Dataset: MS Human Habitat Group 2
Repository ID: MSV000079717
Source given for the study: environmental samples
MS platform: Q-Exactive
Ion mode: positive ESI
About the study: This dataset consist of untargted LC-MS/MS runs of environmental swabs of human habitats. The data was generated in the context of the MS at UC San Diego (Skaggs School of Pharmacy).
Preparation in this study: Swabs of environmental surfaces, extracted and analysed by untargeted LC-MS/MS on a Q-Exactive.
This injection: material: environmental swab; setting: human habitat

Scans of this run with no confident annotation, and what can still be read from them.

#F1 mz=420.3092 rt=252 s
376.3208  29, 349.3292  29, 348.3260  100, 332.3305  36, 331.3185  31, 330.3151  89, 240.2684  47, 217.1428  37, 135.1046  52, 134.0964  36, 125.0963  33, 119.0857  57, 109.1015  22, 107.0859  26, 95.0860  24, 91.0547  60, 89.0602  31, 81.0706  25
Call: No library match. Formula: undetermined. Neutral losses: CO2 to 376.3208. By mass alone: 134.0964 C9H12N+, 125.0963 C8H13O+, 119.0857 C9H11+, 109.1015 C8H13+, 107.0859 C8H11+, 95.0860 C7H11+, 91.0547 C7H7+, 89.0602 C4H9O2+, 81.0706 C6H9+. Possible markers: 91.0547 (benzyl or tropylium), 89.0602 (polyethylene glycol unit).

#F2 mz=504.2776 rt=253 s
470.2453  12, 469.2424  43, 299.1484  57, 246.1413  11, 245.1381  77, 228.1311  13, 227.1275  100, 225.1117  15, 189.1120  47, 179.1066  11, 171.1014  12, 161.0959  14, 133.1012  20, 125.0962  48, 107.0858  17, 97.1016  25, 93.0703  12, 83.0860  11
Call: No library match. Ranked ion formulas (unconfirmed): C24H42NO10+ 0.14. Neutral losses: H2O + NH3 to 469.2424. By mass alone: 125.0962 C8H13O+, 107.0858 C8H11+, 97.1016 C7H13+, 93.0703 C7H9+, 83.0860 C6H11+.

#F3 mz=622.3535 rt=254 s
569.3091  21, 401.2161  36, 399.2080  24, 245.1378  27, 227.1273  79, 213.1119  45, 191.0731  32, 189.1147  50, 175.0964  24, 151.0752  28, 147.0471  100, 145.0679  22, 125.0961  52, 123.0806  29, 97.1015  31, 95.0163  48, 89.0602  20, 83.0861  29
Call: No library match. Formula: undetermined. By mass alone: 125.0961 C8H13O+, 123.0806 C8H11O+, 97.1015 C7H13+, 89.0602 C4H9O2+, 83.0861 C6H11+. Possible markers: 89.0602 (polyethylene glycol unit).

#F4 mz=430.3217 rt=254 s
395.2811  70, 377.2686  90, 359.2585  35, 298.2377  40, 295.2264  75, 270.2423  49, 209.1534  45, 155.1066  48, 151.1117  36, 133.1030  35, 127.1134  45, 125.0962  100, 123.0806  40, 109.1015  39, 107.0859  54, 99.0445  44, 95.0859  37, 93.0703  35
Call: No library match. Formula: undetermined. By mass alone: 125.0962 C8H13O+, 123.0806 C8H11O+, 109.1015 C8H13+, 107.0859 C8H11+, 99.0445 C5H7O2+, 95.0859 C7H11+, 93.0703 C7H9+.

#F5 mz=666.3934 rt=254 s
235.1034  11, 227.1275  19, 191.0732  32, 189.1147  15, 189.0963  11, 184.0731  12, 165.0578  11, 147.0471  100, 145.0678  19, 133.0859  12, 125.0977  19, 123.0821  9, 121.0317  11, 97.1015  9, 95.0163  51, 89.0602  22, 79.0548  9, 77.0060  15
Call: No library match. Formula: undetermined. By mass alone: 97.1015 C7H13+, 89.0602 C4H9O2+, 79.0548 C6H7+. Possible markers: 89.0602 (polyethylene glycol unit).

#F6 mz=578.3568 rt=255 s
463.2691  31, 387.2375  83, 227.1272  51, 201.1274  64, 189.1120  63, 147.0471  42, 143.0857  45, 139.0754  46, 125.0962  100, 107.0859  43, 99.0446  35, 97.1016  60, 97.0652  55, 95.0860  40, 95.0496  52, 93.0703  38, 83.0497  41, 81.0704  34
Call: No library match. Formula: undetermined. By mass alone: 143.0857 C11H11+, 125.0962 C8H13O+, 107.0859 C8H11+, 99.0446 C5H7O2+, 97.1016 C7H13+, 97.0652 C6H9O+, 95.0860 C7H11+, 95.0496 C6H7O+, 93.0703 C7H9+, 83.0497 C5H7O+, 81.0704 C6H9+.

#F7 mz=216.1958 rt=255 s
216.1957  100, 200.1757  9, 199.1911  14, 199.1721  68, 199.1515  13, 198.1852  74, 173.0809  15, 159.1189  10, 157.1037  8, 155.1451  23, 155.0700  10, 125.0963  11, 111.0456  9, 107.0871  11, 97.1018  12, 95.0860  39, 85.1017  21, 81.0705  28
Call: Ion formula probably C12H26NO2+. This ion alone may not settle the call.

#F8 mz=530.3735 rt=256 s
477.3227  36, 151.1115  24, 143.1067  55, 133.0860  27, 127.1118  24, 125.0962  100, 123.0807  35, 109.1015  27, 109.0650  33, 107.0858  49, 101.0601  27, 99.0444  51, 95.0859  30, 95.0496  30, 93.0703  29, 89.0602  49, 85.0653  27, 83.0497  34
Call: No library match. Formula: undetermined. By mass alone: 127.1118 C8H15O+, 125.0962 C8H13O+, 123.0807 C8H11O+, 109.1015 C8H13+, 109.0650 C7H9O+, 107.0858 C8H11+, 101.0601 C5H9O2+, 99.0444 C5H7O2+, 95.0859 C7H11+, 95.0496 C6H7O+, 93.0703 C7H9+, 89.0602 C4H9O2+, 85.0653 C5H9O+, 83.0497 C5H7O+. Possible markers: 89.0602 (polyethylene glycol unit).

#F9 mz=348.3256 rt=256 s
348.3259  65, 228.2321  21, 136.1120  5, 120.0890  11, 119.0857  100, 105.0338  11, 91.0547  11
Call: Composition C23H42NO+; not identified further. Class: Benzene and substituted derivatives. This scan alone may not settle the call.
Peak assignments: 348.3259 C23H42NO+ precursor; 228.2321 C14H30NO+; 136.1120 C9H14N+; 119.0857 C9H11+; 105.0338 C7H5O+; 91.0547 C7H7+

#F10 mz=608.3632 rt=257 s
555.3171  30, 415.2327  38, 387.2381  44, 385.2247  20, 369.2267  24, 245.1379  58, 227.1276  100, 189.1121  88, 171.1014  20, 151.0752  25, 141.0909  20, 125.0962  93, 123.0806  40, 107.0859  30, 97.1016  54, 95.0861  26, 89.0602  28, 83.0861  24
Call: Ion formula probably C29H54NO12+.
Peak assignments: 555.3171 C29H47O10+; 415.2327 C21H35O8+; 387.2381 C20H35O7+; 369.2267 C20H33O6+; 245.1379 C12H21O5+; 227.1276 C12H19O4+; 189.1121 C9H17O4+; 171.1014 C9H15O3+; 151.0752 C9H11O2+; 141.0909 C8H13O2+; 125.0962 C8H13O+; 123.0806 C8H11O+; 107.0859 C8H11+; 97.1016 C7H13+; 95.0861 C7H11+; 89.0602 C4H9O2+; 83.0861 C6H11+

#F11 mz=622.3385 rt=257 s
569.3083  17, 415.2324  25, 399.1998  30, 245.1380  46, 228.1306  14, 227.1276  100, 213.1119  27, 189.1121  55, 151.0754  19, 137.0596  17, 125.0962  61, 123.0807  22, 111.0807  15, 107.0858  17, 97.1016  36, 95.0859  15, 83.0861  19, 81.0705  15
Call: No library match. Ranked ion formulas (unconfirmed): C36H48NO8+ 0.30. By mass alone: 125.0962 C8H13O+, 123.0807 C8H11O+, 111.0807 C7H11O+, 107.0858 C8H11+, 97.1016 C7H13+, 95.0859 C7H11+, 83.0861 C6H11+, 81.0705 C6H9+.

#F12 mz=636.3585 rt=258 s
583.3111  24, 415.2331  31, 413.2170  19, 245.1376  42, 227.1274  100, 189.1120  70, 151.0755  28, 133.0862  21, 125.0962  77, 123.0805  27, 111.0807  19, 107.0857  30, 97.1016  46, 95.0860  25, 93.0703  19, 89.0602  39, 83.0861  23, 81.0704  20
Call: C30H54NO13+; most likely C30H50O13 as [M+NH4]+. No structure assigned.
Peak assignments: 583.3111 C30H47O11+; 415.2331 C21H35O8+; 413.2170 C21H33O8+; 245.1376 C12H21O5+; 227.1274 C12H19O4+; 189.1120 C9H17O4+; 151.0755 C9H11O2+; 125.0962 C8H13O+; 123.0805 C8H11O+; 111.0807 C7H11O+; 107.0857 C8H11+; 97.1016 C7H13+; 95.0860 C7H11+; 93.0703 C7H9+; 89.0602 C4H9O2+; 83.0861 C6H11+; 81.0704 C6H9+

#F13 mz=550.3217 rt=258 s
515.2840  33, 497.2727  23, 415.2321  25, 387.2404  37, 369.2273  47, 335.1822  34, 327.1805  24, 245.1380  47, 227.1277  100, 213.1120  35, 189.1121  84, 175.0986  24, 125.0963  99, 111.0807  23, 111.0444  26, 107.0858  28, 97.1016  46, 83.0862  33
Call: Ion formula probably C24H49NNaO11+. This ion alone may not settle the call.
Peak assignments: 245.1380 C12H21O5+; 227.1277 C12H19O4+; 213.1120 C11H17O4+; 189.1121 C9H17O4+; 175.0986 C11H13NO+•; 125.0963 C8H13O+; 111.0807 C7H11O+; 111.0444 C6H7O2+; 107.0858 C8H11+; 97.1016 C7H13+; 83.0862 C6H11+

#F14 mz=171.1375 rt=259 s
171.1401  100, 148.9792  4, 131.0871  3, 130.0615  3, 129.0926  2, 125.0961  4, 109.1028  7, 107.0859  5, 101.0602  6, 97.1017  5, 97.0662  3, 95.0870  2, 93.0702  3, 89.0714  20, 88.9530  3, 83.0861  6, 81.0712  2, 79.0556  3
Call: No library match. Formula: undetermined. Neutral losses: C2H6O to 125.0961. By mass alone: 125.0961 C8H13O+, 101.0602 C5H9O2+, 97.1017 C7H13+, 83.0861 C6H11+.

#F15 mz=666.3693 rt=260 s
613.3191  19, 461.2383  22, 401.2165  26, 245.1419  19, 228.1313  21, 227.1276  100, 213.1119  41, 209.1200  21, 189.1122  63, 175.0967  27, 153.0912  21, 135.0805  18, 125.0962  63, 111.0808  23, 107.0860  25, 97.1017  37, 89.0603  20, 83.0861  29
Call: Ion formula probably C31H56NO14+.
Peak assignments: 461.2383 C22H37O10+; 401.2165 C20H33O8+; 245.1419 C15H19NO2+•; 227.1276 C12H19O4+; 213.1119 C11H17O4+; 209.1200 C15H15N+•; 189.1122 C9H17O4+; 175.0967 C8H15O4+; 153.0912 C9H13O2+; 135.0805 C9H11O+; 125.0962 C8H13O+; 111.0808 C7H11O+; 107.0860 C8H11+; 97.1017 C7H13+; 89.0603 C4H9O2+; 83.0861 C6H11+

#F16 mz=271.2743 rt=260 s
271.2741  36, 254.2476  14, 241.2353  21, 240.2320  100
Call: [M+H]+ of C16H34N2O; a weak lead is N-[3-(methylamino)propyl]dodecanamide, CCCCCCCCCCCC(=O)NCCCNC or something close to it.
Peak assignments: 271.2741 C16H35N2O+ precursor; 254.2476 C16H32NO+; 240.2320 C15H30NO+
Chance of each structure for C16H34N2O [M+H]+: N-[3-(methylamino)propyl]dodecanamide, CCCCCCCCCCCC(=O)NCCCNC: 65%; something else: 35%

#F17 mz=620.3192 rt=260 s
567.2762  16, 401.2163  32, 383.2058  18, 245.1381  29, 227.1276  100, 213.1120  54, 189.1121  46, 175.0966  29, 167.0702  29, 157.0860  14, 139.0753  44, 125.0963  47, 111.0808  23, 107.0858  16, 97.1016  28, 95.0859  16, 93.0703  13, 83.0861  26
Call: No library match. Ranked ion formulas (unconfirmed): C29H51NO11P+ 0.35. By mass alone: 157.0860 C8H13O3+, 125.0963 C8H13O+, 111.0808 C7H11O+, 107.0858 C8H11+, 97.1016 C7H13+, 95.0859 C7H11+, 93.0703 C7H9+, 83.0861 C6H11+.

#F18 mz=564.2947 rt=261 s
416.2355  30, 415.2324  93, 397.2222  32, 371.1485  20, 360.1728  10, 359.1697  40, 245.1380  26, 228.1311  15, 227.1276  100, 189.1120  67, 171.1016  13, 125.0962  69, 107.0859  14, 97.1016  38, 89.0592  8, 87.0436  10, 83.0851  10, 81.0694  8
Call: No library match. Formula: undetermined. By mass alone: 125.0962 C8H13O+, 107.0859 C8H11+, 97.1016 C7H13+, 89.0592 C4H9O2+, 87.0436 C4H7O2+, 83.0851 C6H11+, 81.0694 C6H9+.

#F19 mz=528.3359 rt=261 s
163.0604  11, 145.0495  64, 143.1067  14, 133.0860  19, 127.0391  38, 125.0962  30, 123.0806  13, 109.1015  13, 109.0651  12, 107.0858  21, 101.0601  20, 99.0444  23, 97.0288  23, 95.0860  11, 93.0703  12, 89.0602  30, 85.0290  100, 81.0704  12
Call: [M+NH4]+ of C24H46O11; a weak lead is CCCCCCCCCCCCOC1OC(CO)C(OC2OC(CO)C(O)C(O)C2O)C(O)C1O or something close to it.
Peak assignments: 163.0604 C6H11O5+; 145.0495 C6H9O4+; 143.1067 C8H15O2+; 127.0391 C6H7O3+; 125.0962 C8H13O+; 123.0806 C8H11O+; 109.1015 C8H13+; 109.0651 C7H9O+; 107.0858 C8H11+; 101.0601 C5H9O2+; 99.0444 C5H7O2+; 97.0288 C5H5O2+; 95.0860 C7H11+; 93.0703 C7H9+; 89.0602 C4H9O2+; 85.0290 C4H5O2+; 81.0704 C6H9+

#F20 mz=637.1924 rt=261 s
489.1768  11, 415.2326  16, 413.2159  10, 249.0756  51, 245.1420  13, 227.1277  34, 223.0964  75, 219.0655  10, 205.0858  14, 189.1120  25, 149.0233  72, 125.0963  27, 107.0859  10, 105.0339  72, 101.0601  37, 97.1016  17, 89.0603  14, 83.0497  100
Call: Ion formula probably C33H33O13+. This ion alone may not settle the call.
Peak assignments: 489.1768 C25H29O10+; 249.0756 C13H13O5+; 227.1277 C12H19O4+; 223.0964 C12H15O4+; 219.0655 C12H11O4+; 205.0858 C12H13O3+; 189.1120 C9H17O4+; 149.0233 C8H5O3+; 125.0963 C8H13O+; 107.0859 C8H11+; 105.0339 C7H5O+; 101.0601 C5H9O2+; 97.1016 C7H13+; 89.0603 C4H9O2+; 83.0497 C5H7O+

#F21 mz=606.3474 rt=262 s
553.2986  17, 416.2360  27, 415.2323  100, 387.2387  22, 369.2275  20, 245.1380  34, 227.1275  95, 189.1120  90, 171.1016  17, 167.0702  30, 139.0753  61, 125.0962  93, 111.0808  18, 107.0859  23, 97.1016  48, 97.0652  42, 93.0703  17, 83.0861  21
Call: Ion formula probably C29H52NO12+.
Peak assignments: 553.2986 C29H45O10+; 415.2323 C21H35O8+; 387.2387 C20H35O7+; 369.2275 C20H33O6+; 245.1380 C12H21O5+; 227.1275 C12H19O4+; 189.1120 C9H17O4+; 171.1016 C9H15O3+; 167.0702 C9H11O3+; 139.0753 C8H11O2+; 125.0962 C8H13O+; 111.0808 C7H11O+; 107.0859 C8H11+; 97.1016 C7H13+; 97.0652 C6H9O+; 93.0703 C7H9+; 83.0861 C6H11+

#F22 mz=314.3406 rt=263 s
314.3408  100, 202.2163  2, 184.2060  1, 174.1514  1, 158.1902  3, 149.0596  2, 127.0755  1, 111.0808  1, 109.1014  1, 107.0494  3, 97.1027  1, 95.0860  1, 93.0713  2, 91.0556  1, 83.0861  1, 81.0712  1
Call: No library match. Formula: undetermined. By mass alone: 158.1902 C10H24N+, 111.0808 C7H11O+, 109.1014 C8H13+, 107.0494 C7H7O+, 95.0860 C7H11+, 83.0861 C6H11+.

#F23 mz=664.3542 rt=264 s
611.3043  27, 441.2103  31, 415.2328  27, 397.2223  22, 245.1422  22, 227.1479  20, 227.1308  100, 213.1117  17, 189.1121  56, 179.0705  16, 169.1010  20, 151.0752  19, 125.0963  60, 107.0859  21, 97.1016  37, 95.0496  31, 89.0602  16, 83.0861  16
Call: Ion formula probably C31H54NO14+.
Peak assignments: 611.3043 C31H47O12+; 441.2103 C22H33O9+; 415.2328 C21H35O8+; 397.2223 C21H33O7+; 245.1422 C15H19NO2+•; 227.1308 C15H17NO+•; 213.1117 C11H17O4+; 189.1121 C9H17O4+; 179.0705 C10H11O3+; 169.1010 C13H13+; 151.0752 C9H11O2+; 125.0963 C8H13O+; 107.0859 C8H11+; 97.1016 C7H13+; 95.0496 C6H7O+; 89.0602 C4H9O2+; 83.0861 C6H11+

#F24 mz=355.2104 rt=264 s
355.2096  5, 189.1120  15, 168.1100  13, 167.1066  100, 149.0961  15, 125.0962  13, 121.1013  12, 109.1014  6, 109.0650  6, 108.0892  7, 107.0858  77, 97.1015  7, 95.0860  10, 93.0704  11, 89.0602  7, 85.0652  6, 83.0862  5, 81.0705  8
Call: C19H31O6+; most likely C19H30O6 as [M+H]+. No structure assigned.
Peak assignments: 355.2096 C19H31O6+ precursor; 189.1120 C9H17O4+; 167.1066 C10H15O2+; 149.0961 C10H13O+; 125.0962 C8H13O+; 121.1013 C9H13+; 109.1014 C8H13+; 109.0650 C7H9O+; 107.0858 C8H11+; 97.1015 C7H13+; 95.0860 C7H11+; 93.0704 C7H9+; 89.0602 C4H9O2+; 85.0652 C5H9O+; 83.0862 C6H11+; 81.0705 C6H9+

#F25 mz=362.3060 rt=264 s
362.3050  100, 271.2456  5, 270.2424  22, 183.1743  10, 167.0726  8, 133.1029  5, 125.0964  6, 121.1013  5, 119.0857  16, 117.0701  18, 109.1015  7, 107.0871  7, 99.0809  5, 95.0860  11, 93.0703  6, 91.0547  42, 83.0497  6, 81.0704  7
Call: Ion formula probably C23H40NO2+.
Peak assignments: 362.3050 C23H40NO2+ precursor; 270.2424 C16H32NO2+; 183.1743 C12H23O+; 125.0964 C8H13O+; 121.1013 C9H13+; 119.0857 C9H11+; 117.0701 C9H9+; 109.1015 C8H13+; 99.0809 C6H11O+; 95.0860 C7H11+; 93.0703 C7H9+; 91.0547 C7H7+; 83.0497 C5H7O+; 81.0704 C6H9+
